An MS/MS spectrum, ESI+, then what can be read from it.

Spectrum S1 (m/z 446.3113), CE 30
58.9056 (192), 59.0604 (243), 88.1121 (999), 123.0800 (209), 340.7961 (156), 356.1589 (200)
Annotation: Low-mass fragments fit 123.0800 C8H11O+, 88.1121 C5H14N+, 59.0604 C2H7N2+. No confident formula. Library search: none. The spectrum may be mixed. It comes off at 6.3 min.

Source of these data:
Sample origin: Caenorhabditis elegans
Acquired on: Thermo Orbitrap ID-X Tribrid
Method: positive mode lipidomics, C18
Genotype: osm-8(dr170) mutant
Material: whole worms (day 1 adults)
Medium: NGM plates with OP50, 51 mM NaCl
Time: day 1 adult
Sample: sample source: C.Elegans tissue
Data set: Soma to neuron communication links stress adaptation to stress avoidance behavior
